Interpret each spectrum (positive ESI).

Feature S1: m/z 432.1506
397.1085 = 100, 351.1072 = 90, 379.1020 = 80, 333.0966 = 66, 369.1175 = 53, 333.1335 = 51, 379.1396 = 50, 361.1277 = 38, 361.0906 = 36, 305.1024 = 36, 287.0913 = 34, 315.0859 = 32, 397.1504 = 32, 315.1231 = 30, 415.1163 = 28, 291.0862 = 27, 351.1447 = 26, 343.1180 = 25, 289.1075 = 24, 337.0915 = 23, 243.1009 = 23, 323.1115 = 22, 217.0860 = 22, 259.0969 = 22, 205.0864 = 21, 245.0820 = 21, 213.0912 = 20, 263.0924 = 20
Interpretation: Peaks explained: 379.1020 C18H19O9+, 369.1175 C17H21O9+, 351.1072 C17H19O8+, 333.0966 C17H17O7+, 305.1024 C16H17O6+, 287.0913 C16H15O5+. C18H26NO11+; most likely C18H22O11 as [M+NH4]+. No structure assigned. Confidence 0.91. Retention time: 191 s.

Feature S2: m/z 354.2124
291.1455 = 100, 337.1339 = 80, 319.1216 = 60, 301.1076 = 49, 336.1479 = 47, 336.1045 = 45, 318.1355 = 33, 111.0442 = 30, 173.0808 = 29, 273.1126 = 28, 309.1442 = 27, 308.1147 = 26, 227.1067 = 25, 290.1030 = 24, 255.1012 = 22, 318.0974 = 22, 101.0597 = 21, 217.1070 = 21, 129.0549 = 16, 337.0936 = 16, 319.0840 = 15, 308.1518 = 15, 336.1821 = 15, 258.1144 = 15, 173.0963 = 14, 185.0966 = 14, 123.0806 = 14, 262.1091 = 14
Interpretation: C15H32NO8+; most likely C15H28O8 as [M+NH4]+. No structure assigned. Some main peaks are unassigned, so the spectrum may be mixed. Retention time: 202 s.

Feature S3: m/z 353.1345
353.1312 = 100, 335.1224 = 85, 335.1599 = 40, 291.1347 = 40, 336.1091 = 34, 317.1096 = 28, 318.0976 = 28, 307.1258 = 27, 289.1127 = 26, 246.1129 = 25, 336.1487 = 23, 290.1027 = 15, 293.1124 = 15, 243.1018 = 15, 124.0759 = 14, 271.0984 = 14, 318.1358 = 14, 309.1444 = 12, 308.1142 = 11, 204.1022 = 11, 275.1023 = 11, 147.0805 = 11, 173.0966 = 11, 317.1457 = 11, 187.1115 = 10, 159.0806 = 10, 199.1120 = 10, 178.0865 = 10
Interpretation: Losses from the precursor: NH3 to 336.1091, H2O + NH3 to 318.0976, CO2 to 309.1444, C2H4O2 to 293.1124. Fragments with one fitting formula: 124.0759 C7H10NO+. No confident formula. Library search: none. Retention time: 194 s.

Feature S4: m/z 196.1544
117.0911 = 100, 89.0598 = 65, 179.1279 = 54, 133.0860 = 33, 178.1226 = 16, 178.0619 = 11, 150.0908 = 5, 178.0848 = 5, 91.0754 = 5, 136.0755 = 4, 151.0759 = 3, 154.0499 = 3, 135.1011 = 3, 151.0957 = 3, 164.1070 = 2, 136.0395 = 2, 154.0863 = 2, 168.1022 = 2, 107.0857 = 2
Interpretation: Losses from the precursor: NH3 to 179.1279. [M+NH4]+ of C8H18O4, probably 2-[2-(2-Ethoxyethoxy)ethoxy]ethanol, CCOCCOCCOCCO. Confidence 0.72. Retention time: 185 s.
Chance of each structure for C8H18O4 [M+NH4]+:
  2-[2-(2-Ethoxyethoxy)ethoxy]ethanol, CCOCCOCCOCCO: 0.72
  none of these: 0.28

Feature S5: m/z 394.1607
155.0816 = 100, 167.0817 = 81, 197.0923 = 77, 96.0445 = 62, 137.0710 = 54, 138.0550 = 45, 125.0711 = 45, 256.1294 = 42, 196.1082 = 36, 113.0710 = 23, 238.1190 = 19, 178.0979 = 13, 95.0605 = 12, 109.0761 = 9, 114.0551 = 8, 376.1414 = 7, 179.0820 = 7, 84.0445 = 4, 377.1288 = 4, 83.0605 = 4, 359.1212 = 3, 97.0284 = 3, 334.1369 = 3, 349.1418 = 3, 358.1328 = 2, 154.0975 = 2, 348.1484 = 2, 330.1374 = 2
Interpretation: Ion formula probably C18H24N3O7+. Confidence 0.60. Retention time: 203 s.

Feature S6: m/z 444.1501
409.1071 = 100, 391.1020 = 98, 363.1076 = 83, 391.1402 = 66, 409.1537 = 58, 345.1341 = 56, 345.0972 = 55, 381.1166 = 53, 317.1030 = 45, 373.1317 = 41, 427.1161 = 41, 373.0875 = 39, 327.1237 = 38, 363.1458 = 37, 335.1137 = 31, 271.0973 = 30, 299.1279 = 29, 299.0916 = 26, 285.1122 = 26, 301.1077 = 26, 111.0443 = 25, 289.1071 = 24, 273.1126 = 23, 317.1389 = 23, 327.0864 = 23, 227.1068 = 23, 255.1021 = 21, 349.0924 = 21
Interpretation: Assigned ions: 391.1020 C19H19O9+, 363.1076 C18H19O8+, 345.0972 C18H17O7+, 335.1137 C17H19O7+, 317.1030 C17H17O6+, 271.0973 C16H15O4+. C19H26NO11+; most likely C19H22O11 as [M+NH4]+. No structure assigned. Confidence 0.97. Retention time: 193 s.

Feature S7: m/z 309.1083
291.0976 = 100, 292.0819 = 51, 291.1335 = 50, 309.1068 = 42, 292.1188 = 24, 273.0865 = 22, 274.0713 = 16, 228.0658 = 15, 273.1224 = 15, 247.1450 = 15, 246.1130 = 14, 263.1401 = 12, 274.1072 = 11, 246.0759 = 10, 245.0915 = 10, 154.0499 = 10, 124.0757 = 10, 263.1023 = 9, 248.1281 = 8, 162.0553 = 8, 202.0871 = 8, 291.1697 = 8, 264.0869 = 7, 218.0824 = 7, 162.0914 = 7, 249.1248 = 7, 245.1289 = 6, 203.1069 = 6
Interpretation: Losses from the precursor: NH3 to 292.0819, H2O to 291.0976, H2O + NH3 to 274.0713, 2 H2O to 273.0865. Assigned ions: 292.0819 C14H14NO6+, 291.0976 C14H15N2O5+, 273.0865 C14H13N2O4+. Ion formula probably C14H17N2O6+. Confidence 0.89. Retention time: 189 s.

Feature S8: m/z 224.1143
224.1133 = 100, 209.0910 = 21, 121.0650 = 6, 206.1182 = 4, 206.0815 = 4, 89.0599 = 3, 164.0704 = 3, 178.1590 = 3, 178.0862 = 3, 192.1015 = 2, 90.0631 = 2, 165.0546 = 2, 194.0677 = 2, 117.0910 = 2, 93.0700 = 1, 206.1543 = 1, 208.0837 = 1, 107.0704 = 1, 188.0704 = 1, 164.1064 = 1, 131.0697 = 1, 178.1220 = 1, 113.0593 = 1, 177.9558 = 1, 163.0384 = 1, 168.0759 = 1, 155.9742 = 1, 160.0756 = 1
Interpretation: C9H14N5O2+; most likely C9H13N5O2 as [M+H]+. No structure assigned. A better scan would help confirm this. Confidence 0.70. Retention time: 200 s.

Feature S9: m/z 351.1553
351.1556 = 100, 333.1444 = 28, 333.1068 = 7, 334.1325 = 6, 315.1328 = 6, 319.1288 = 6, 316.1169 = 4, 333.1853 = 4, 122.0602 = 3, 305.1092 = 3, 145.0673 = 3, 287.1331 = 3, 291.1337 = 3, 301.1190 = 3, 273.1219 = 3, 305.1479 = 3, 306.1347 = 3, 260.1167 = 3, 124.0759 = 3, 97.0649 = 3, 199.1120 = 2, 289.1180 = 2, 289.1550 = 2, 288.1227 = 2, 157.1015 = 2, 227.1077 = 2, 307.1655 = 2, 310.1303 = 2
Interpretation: Losses from the precursor: H2O to 333.1444, CH4O to 319.1288, C2H4O2 to 291.1337. Ion formula probably C17H23N2O6+. Confidence 0.85. Retention time: 188 s.

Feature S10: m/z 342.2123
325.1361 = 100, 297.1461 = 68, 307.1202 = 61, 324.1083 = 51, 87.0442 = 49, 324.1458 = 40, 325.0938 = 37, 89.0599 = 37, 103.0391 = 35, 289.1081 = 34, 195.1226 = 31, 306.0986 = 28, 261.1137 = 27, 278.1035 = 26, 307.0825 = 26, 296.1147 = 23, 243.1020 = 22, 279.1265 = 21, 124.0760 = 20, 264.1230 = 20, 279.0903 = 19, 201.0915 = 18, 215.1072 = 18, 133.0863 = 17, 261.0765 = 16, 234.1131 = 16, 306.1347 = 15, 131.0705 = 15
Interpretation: Ion formula probably C14H32NO8+. Some main peaks are unassigned, so the spectrum may be mixed. Retention time: 184 s.

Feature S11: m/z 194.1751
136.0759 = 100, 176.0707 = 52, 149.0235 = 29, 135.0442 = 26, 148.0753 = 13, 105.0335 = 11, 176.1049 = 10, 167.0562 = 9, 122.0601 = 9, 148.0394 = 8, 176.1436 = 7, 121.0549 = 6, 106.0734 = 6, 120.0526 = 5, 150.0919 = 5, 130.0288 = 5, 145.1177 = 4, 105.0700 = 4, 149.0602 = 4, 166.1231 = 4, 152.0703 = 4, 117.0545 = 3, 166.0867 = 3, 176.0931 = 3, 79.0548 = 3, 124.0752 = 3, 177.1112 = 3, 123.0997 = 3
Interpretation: No confident formula. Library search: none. Retention time: 196 s.

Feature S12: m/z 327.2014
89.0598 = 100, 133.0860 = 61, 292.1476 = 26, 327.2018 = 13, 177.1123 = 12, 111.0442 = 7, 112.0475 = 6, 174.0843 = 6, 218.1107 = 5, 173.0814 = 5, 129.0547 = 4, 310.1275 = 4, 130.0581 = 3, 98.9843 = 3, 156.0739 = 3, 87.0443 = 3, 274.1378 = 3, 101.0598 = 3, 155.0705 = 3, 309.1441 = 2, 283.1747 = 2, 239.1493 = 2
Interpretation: Assigned ions: 177.1123 C8H17O4+, 173.0814 C8H13O4+, 133.0860 C6H13O3+, 129.0547 C6H9O3+, 111.0442 C6H7O2+, 89.0598 C4H9O2+. [M+H]+ of C14H30O8, probably heptaethylene glycol, OCCOCCOCCOCCOCCOCCOCCO. Likely class: Organooxygen compounds. Confidence 0.83. Retention time: 200 s.
Chance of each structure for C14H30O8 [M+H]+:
  heptaethylene glycol, OCCOCCOCCOCCOCCOCCOCCO: 0.83
  none of these: 0.17

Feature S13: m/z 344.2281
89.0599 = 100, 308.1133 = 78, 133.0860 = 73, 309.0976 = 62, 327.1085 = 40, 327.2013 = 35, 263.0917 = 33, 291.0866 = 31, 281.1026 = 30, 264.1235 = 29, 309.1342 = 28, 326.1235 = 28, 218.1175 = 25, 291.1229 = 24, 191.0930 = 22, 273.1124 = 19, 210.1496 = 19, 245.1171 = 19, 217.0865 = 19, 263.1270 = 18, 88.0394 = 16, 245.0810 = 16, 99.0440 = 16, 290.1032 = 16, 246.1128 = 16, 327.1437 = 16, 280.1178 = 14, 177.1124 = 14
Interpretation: Losses from the precursor: NH3 to 327.2013. Fragments: 327.2013 C14H31O8+, 210.1496 C12H20NO2+, 133.0860 C6H13O3+, 89.0599 C4H9O2+. [M+NH4]+ of C14H30O8; probably heptaethylene glycol, OCCOCCOCCOCCOCCOCCOCCO or a near isomer. Some main peaks are unassigned, so the spectrum may be mixed. Retention time: 186 s.

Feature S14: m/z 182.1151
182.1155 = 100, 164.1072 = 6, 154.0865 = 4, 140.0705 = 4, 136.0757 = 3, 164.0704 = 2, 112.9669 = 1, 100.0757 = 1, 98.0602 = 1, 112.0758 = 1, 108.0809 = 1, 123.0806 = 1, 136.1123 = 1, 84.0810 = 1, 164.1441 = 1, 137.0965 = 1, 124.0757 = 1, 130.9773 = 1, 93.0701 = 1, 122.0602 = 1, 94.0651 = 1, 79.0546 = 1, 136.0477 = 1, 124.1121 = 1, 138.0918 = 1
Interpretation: Ion formula C8H17NNaO2+; adduct and structure open. This ion alone may not settle the call. Retention time: 194 s.

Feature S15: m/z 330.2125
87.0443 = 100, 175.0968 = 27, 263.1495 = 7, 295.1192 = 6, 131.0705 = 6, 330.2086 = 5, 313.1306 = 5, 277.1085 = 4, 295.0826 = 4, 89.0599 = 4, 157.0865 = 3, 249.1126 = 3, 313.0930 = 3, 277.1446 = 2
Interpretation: Fragments with one fitting formula: 87.0443 C4H7O2+. No confident formula. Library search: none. Retention time: 191 s.

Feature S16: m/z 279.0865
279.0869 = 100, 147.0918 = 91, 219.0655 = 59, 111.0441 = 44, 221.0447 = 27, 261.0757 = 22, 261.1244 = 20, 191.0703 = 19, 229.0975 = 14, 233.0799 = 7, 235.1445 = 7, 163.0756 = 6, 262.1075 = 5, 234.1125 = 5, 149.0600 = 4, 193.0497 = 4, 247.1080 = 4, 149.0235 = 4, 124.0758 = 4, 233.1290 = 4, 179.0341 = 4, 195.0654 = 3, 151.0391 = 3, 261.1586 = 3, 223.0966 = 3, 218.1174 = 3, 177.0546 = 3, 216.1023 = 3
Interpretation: Losses from the precursor: H2O to 261.0757, C2H4O2 to 219.0655. Ion formula probably C14H15O6+. Confidence 0.75. Retention time: 197 s.

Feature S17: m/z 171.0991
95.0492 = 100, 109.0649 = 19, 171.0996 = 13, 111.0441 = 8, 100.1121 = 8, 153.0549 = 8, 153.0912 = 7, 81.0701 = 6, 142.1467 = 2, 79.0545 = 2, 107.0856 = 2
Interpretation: Ion formula C7H16NaO3+; adduct and structure open. This ion alone may not settle the call. Retention time: 196 s.

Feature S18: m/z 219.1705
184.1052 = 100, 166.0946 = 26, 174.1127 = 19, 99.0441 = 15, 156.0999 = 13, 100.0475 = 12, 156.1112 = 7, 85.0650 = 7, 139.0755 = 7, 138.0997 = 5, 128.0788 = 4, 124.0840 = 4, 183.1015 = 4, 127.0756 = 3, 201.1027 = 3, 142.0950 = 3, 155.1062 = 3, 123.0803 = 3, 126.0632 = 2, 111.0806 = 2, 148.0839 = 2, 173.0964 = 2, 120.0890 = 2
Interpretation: Losses from the precursor: C2H7N to 174.1127. Assigned ions: 174.1127 C8H16NO3+, 99.0441 C5H7O2+, 85.0650 C5H9O+. C10H23N2O3+; most likely C10H19NO3 as [M+NH4]+. No structure assigned. Some main peaks are unassigned, so the spectrum may be mixed. Retention time: 192 s.

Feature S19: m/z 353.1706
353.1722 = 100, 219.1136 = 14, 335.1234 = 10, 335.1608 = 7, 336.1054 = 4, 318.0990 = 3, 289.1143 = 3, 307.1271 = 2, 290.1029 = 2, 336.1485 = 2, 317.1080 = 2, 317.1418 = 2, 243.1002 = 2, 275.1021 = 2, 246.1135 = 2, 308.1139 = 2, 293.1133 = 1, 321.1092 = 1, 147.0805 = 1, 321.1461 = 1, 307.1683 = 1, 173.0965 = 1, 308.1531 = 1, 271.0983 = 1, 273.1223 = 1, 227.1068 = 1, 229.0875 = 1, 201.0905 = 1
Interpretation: Losses from the precursor: H2O to 335.1608, C2H7N to 308.1139. Ion formula probably C17H25N2O6+. A better scan would help confirm this. Retention time: 187 s.

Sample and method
Source given for the study: environmental samples
MS platform: Q Exactive
Study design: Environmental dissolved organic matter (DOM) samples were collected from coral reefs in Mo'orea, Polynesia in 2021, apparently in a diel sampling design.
Material: reef water dissolved organic matter
Setting: coral reef
Data set: Moorea2021 Diel PearlJam Recharge
Accession: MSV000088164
